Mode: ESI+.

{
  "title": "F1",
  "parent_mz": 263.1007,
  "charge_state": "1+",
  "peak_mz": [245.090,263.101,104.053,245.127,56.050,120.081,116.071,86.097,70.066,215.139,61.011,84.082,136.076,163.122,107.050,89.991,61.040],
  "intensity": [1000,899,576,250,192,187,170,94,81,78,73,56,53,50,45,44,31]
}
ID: Precursor loses H2O to 245.090. By mass alone: 136.076 C8H10NO+, 120.081 C8H10N+, 116.071 C5H10NO2+, 86.097 C5H12N+, 84.082 C5H10N+, 70.066 C4H8N+. Retention 1.6 min.

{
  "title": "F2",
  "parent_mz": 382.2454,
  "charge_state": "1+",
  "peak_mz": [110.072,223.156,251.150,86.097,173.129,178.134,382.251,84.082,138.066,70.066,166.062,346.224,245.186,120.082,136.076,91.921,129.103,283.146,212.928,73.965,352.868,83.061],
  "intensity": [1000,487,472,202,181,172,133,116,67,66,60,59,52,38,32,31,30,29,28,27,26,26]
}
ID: Tentatively CCC(C)C(NC(=O)C(NC(=O)C(N)Cc1cnc[nH]1)C(C)CC)C(=O)O or a related isomer (C18H31N5O4, [M+H]+). Likely class: Polypeptides. Retention 1.9 min.
Annotated peaks: 70.066 = C4H8N+; 84.082 = C5H10N+; 86.097 = C5H12N+; 110.072 = C5H8N3+; 138.066 = C6H8N3O+; 166.062 = C7H8N3O2+; 173.129 = C8H17N2O2+; 178.134 = C10H16N3+; 223.156 = C11H19N4O+; 251.150 = C12H19N4O2+; 346.224 = C18H28N5O2+ (loss of 2 H2O); 382.251 = C18H32N5O4+ (precursor)
Possible structures for C18H31N5O4 [M+H]+ (probability): 16% CC(C)CC(NC(=O)C(CC(C)C)NC(=O)C(N)Cc1cnc[nH]1)C(=O)O; 8% CCC(C)C(NC(=O)C(CC(C)C)NC(=O)C(N)Cc1cnc[nH]1)C(=O)O; 8% CCC(C)C(NC(=O)C(NC(=O)C(N)Cc1cnc[nH]1)C(C)CC)C(=O)O; 6% CCC(C)C(NC(=O)C(N)Cc1cnc[nH]1)C(=O)NC(CC(C)C)C(=O)O; 62% none of these

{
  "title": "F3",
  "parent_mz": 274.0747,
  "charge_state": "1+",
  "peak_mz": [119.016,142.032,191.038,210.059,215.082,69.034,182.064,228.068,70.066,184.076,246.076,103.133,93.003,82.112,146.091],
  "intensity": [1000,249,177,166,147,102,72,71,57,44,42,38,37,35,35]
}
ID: Ion formula probably C11H16NO5S+. Retention 1.5 min.
Annotated peaks: 69.034 = C4H5O+; 70.066 = C4H8N+; 119.016 = C4H7O2S+; 142.032 = C6H8NOS+; 182.064 = C9H12NOS+ (loss of C2H4O4); 191.038 = C7H11O4S+ (loss of C4H5NO); 210.059 = C10H12NO2S+ (loss of CH2O2 + H2O)

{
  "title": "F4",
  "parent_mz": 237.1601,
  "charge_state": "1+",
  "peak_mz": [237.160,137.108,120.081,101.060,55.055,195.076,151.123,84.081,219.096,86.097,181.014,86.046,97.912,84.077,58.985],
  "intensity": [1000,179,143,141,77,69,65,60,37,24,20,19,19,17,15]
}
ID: Ion formula probably C13H21N2O2+. Retention 1.3 min.
Annotated peaks: 55.055 = C4H7+; 84.081 = C5H10N+; 86.097 = C5H12N+; 101.060 = C5H9O2+; 120.081 = C8H10N+; 137.108 = C8H13N2+; 151.123 = C9H15N2+ (loss of C4H6O2); 237.160 = C13H21N2O2+ (precursor)

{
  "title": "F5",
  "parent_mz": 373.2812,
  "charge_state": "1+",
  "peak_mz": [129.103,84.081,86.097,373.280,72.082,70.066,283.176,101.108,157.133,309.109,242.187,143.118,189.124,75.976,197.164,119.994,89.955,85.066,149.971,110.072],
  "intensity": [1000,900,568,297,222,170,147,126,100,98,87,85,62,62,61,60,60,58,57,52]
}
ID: Tentatively Lys-Ile-Leu, CCC(C)C(NC(=O)C(N)CCCCN)C(=O)NC(CC(C)C)C(=O)O or a related isomer (C18H36N4O4, [M+H]+). Likely class: Polypeptides. Retention 1.6 min.
Annotated peaks: 70.066 = C4H8N+; 72.082 = C4H10N+; 84.081 = C5H10N+; 85.066 = C5H9O+; 86.097 = C5H12N+; 101.108 = C5H13N2+; 110.072 = C5H8N3+; 129.103 = C6H13N2O+; 143.118 = C7H15N2O+; 157.133 = C8H17N2O+; 189.124 = C8H17N2O3+; 242.187 = C12H24N3O2+; 373.280 = C18H37N4O4+ (precursor)

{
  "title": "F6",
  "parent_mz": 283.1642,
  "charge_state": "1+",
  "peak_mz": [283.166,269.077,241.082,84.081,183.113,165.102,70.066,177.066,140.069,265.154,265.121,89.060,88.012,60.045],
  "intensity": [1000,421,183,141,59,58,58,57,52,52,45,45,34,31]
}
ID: Precursor loses H2O to 265.154. By mass alone: 89.060 C4H9O2+, 84.081 C5H10N+. Retention 1.8 min.

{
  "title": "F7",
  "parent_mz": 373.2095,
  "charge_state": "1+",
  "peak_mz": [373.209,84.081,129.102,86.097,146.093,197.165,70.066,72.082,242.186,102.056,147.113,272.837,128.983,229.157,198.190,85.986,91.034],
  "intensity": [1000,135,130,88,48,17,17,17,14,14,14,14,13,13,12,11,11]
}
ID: Ion formula probably C16H29N4O6+. A better scan would help confirm this. Retention 1.4 min.
Annotated peaks: 70.066 = C4H8N+; 72.082 = C4H10N+; 84.081 = C5H10N+; 86.097 = C5H12N+; 102.056 = C4H8NO2+; 128.983 = C4HO5+; 129.102 = C6H13N2O+; 146.093 = C5H12N3O2+; 147.113 = C6H15N2O2+; 197.165 = C11H21N2O+; 373.209 = C16H29N4O6+ (precursor)

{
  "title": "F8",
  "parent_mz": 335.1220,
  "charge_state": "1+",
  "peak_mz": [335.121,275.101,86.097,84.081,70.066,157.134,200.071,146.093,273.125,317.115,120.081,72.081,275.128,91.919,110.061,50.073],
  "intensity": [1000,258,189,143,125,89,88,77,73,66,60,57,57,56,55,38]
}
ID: Precursor loses C2H4O2 to 275.101. By mass alone: 157.134 C8H17N2O+, 146.093 C5H12N3O2+, 120.081 C8H10N+, 110.061 C6H8NO+, 86.097 C5H12N+, 84.081 C5H10N+, 72.081 C4H10N+, 70.066 C4H8N+. Retention 1.8 min.

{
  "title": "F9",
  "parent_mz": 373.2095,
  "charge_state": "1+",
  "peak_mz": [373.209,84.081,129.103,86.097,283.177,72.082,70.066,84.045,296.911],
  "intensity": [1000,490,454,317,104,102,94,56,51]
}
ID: Ion formula probably C16H29N4O6+. Retention 1.8 min.
Annotated peaks: 70.066 = C4H8N+; 72.082 = C4H10N+; 84.045 = C4H6NO+; 84.081 = C5H10N+; 86.097 = C5H12N+; 129.103 = C6H13N2O+; 283.177 = C13H23N4O3+ (loss of C3H6O3); 373.209 = C16H29N4O6+ (precursor)

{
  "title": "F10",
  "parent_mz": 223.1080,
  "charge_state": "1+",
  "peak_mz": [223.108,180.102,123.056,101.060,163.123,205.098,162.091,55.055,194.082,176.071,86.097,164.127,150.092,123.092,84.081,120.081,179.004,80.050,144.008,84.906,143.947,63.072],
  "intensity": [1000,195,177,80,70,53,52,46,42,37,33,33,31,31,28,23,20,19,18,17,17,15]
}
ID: [M]+ of C11H15N2O3, probably 5-(3-carbamoylpyridin-1-ium-1-yl)pentanoic acid, NC(=O)c1ccc[n+](CCCCC(=O)O)c1. Retention 1.8 min.
Annotated peaks: 55.055 = C4H7+; 80.050 = C5H6N+; 84.081 = C5H10N+; 86.097 = C5H12N+; 101.060 = C5H9O2+ (*CCCCC(=O)O); 120.081 = C8H10N+; 123.056 = C6H7N2O+; 123.092 = C7H11N2+; 150.092 = C9H12NO+ (loss of C2H3NO2); 162.091 = C10H12NO+ (loss of CH3NO2); 176.071 = C10H10NO2+ (loss of CH5NO); 180.102 = C10H14NO2+ (loss of HNCO); 194.082 = C10H12NO3+ (loss of CH3N); 205.098 = C11H13N2O2+ (loss of H2O); 223.108 = C11H15N2O3+ (precursor)
Possible structures for C11H15N2O3 [M]+ (probability): 72% 5-(3-carbamoylpyridin-1-ium-1-yl)pentanoic acid, NC(=O)c1ccc[n+](CCCCC(=O)O)c1; 5% 5-(4-carbamoylpyridin-1-ium-1-yl)pentanoic acid, NC(=O)c1cc[n+](CCCCC(=O)O)cc1; 23% none of these

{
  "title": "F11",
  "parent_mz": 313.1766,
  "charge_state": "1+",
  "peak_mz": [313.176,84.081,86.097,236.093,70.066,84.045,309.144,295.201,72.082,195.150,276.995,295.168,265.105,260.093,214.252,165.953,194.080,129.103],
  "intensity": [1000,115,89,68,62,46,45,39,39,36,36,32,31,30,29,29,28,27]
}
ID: Formula candidates: C15H25N2O5+ (54% of fragment height). Precursor loses H2O to 295.168. By mass alone: 129.103 C6H13N2O+, 86.097 C5H12N+, 84.081 C5H10N+, 84.045 C4H6NO+, 72.082 C4H10N+, 70.066 C4H8N+. Retention 1.9 min.

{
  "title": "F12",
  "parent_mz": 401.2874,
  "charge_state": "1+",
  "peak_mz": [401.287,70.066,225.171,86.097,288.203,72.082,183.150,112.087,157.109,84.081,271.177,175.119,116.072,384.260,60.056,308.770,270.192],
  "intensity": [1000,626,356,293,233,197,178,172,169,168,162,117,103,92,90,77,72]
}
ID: Tentatively Arg-Ile-Ile, CCC(C)C(NC(=O)C(NC(=O)C(N)CCCN=C(N)N)C(C)CC)C(=O)O or a related isomer (C18H36N6O4, [M+H]+). Likely class: Polypeptides. Retention 1.9 min.
Annotated peaks: 70.066 = C4H8N+; 72.082 = C4H10N+; 84.081 = C5H10N+; 86.097 = C5H12N+; 112.087 = C5H10N3+; 116.072 = C5H10NO2+; 157.109 = C6H13N4O+; 175.119 = C6H15N4O2+; 183.150 = C10H19N2O+; 225.171 = C11H21N4O+; 271.177 = C12H23N4O3+; 288.203 = C12H26N5O3+; 401.287 = C18H37N6O4+ (precursor)
Possible structures for C18H36N6O4 [M+H]+ (probability): 10% Arg-Ile-Ile, CCC(C)C(NC(=O)C(NC(=O)C(N)CCCN=C(N)N)C(C)CC)C(=O)O; 5% Arg-Leu-Leu, CC(C)CC(NC(=O)C(CC(C)C)NC(=O)C(N)CCCN=C(N)N)C(=O)O; 4% Arg-Leu-Ile, CCC(C)C(NC(=O)C(CC(C)C)NC(=O)C(N)CCCN=C(N)N)C(=O)O; 81% none of these

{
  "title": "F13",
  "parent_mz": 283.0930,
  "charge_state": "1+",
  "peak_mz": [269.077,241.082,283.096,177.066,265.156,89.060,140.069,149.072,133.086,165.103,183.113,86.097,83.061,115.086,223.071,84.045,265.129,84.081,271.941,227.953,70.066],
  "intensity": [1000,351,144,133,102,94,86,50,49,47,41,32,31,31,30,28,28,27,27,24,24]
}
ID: Ion formula probably C12H15N2O6+. Retention 1.6 min.
Annotated peaks: 89.060 = C4H9O2+; 149.072 = C8H9N2O+; 165.103 = C9H13N2O+; 177.066 = C9H9N2O2+; 183.113 = C9H15N2O2+ (loss of C3O4); 241.082 = C10H13N2O5+ (loss of C2H2O); 269.077 = C11H13N2O6+ (loss of CH2); 283.096 = C12H15N2O6+ (precursor)

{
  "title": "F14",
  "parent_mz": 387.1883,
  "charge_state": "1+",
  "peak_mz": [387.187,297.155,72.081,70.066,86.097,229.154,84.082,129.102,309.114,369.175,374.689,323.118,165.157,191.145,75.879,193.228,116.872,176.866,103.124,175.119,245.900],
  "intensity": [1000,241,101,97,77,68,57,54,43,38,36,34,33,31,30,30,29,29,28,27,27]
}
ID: By mass alone: 103.124 C5H15N2+, 84.082 C5H10N+, 72.081 C4H10N+, 70.066 C4H8N+. Retention 1.6 min.

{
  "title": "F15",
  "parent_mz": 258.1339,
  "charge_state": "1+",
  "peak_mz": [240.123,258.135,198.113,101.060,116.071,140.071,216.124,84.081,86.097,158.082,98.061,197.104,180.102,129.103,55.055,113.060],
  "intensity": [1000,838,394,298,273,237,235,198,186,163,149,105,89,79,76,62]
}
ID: Composition C12H20NO5+; not identified further. Retention 1.7 min.
Annotated peaks: 55.055 = C4H7+; 84.081 = C5H10N+; 86.097 = C5H12N+; 98.061 = C5H8NO+; 101.060 = C5H9O2+; 113.060 = C6H9O2+; 116.071 = C5H10NO2+; 140.071 = C7H10NO2+; 158.082 = C7H12NO3+; 180.102 = C10H14NO2+ (loss of C2H6O3); 198.113 = C10H16NO3+ (loss of C2H4O2); 216.124 = C10H18NO4+ (loss of C2H2O); 258.135 = C12H20NO5+ (precursor)

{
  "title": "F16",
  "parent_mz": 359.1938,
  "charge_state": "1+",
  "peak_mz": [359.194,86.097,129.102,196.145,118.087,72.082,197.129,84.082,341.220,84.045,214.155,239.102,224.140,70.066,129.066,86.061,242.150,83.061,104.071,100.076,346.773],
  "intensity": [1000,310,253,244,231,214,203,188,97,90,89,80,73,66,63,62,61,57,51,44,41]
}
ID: Ion C15H27N4O6+, likely [M+H]+ of C15H26N4O6; structure open. A better scan would help confirm this. Retention 1.5 min.
Annotated peaks: 70.066 = C4H8N+; 72.082 = C4H10N+; 83.061 = C4H7N2+; 84.045 = C4H6NO+; 84.082 = C5H10N+; 86.061 = C4H8NO+; 86.097 = C5H12N+; 100.076 = C5H10NO+; 104.071 = C4H10NO2+; 118.087 = C5H12NO2+; 129.066 = C5H9N2O2+; 129.102 = C6H13N2O+; 196.145 = C10H18N3O+; 197.129 = C10H17N2O2+; 214.155 = C10H20N3O2+; 224.140 = C11H18N3O2+; 239.102 = C11H15N2O4+; 242.150 = C11H20N3O3+; 359.194 = C15H27N4O6+ (precursor)

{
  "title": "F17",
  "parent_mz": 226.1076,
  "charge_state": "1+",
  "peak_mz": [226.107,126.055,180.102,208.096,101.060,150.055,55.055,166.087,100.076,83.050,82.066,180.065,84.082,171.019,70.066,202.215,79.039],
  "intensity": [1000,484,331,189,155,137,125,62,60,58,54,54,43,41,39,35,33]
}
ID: Ion C11H16NO4+, likely [M+H]+ of C11H15NO4; structure open. Retention 1.6 min.
Annotated peaks: 55.055 = C4H7+; 70.066 = C4H8N+; 79.039 = C2H7O3+; 82.066 = C5H8N+; 83.050 = C5H7O+; 84.082 = C5H10N+; 100.076 = C5H10NO+; 101.060 = C5H9O2+; 126.055 = C6H8NO2+; 150.055 = C8H8NO2+ (loss of C3H8O2); 166.087 = C9H12NO2+ (loss of C2H4O2); 180.102 = C10H14NO2+ (loss of CH2O2); 226.107 = C11H16NO4+ (precursor)
Possible structures for C11H15NO4 [M+H]+ (probability): 17% 5-(3-hydroxy-2-methyl-4-oxo-1-pyridinyl)pentanoic acid, Cc1c(O)c(=O)ccn1CCCCC(=O)O; 6% Cc1cc(O)cc(=O)n1CCCCC(=O)O (in silico); 77% none of these

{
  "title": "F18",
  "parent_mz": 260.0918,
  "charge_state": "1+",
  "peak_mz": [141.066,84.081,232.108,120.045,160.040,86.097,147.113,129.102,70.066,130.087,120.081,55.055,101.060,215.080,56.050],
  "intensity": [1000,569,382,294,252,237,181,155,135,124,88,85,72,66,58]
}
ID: Ion formula probably C14H14NO4+. This ion alone may not settle the call. Retention 1.4 min.

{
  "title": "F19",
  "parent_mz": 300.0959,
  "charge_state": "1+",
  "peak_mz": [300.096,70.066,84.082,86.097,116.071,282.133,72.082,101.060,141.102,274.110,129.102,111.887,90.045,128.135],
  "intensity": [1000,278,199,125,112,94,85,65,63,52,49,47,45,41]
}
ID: By mass alone: 141.102 C7H13N2O+, 129.102 C6H13N2O+, 116.071 C5H10NO2+, 101.060 C5H9O2+, 86.097 C5H12N+, 84.082 C5H10N+, 72.082 C4H10N+, 70.066 C4H8N+. Retention 1.3 min.

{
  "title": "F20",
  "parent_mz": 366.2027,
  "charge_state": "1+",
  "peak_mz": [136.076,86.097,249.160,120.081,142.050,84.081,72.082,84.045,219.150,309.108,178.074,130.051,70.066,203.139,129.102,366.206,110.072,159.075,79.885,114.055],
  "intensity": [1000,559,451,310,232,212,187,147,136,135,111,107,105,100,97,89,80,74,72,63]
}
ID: Tentatively Tyr-Ile-Ala, CCC(C)C(NC(=O)C(N)Cc1ccc(O)cc1)C(=O)NC(C)C(=O)O or a related isomer (C18H27N3O5, [M+H]+). Retention 1.3 min.
Annotated peaks: 70.066 = C4H8N+; 72.082 = C4H10N+; 84.045 = C4H6NO+; 84.081 = C5H10N+; 86.097 = C5H12N+; 110.072 = C5H8N3+; 114.055 = C5H8NO2+; 120.081 = C8H10N+; 129.102 = C6H13N2O+; 130.051 = C5H8NO3+; 136.076 = C8H10NO+; 142.050 = C6H8NO3+; 178.074 = C9H10N2O2+•; 203.139 = C9H19N2O3+; 219.150 = C13H19N2O+; 249.160 = C14H21N2O2+; 366.206 = C18H28N3O5+ (precursor)

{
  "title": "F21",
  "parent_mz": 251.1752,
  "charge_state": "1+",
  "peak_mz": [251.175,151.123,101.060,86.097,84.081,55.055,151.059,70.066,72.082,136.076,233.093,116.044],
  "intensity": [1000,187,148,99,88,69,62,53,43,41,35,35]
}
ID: Ion formula probably C14H23N2O2+. Retention 1.8 min.
Annotated peaks: 55.055 = C4H7+; 70.066 = C4H8N+; 72.082 = C4H10N+; 84.081 = C5H10N+; 86.097 = C5H12N+; 101.060 = C5H9O2+; 136.076 = C8H10NO+; 151.123 = C9H15N2+; 251.175 = C14H23N2O2+ (precursor)

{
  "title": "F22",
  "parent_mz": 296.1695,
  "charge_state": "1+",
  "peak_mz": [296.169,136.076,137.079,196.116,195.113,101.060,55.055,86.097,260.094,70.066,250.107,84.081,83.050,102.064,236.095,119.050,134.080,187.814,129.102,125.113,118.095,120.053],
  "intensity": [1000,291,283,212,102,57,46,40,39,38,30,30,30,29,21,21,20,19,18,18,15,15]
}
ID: By mass alone: 136.076 C8H10NO+, 129.102 C6H13N2O+, 101.060 C5H9O2+, 86.097 C5H12N+, 84.081 C5H10N+, 83.050 C5H7O+, 70.066 C4H8N+. Retention 1.8 min.

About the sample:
Species: Homo sapiens
Acquired on: Q Exactive
This injection: time: visit T1; method: C18 reverse phase, ESI positive, Q Exactive; extract: methanol-water (1:1); clinical group: rheumatoid arthritis; treatment: anti-inflammatory diet; material: feces
Study: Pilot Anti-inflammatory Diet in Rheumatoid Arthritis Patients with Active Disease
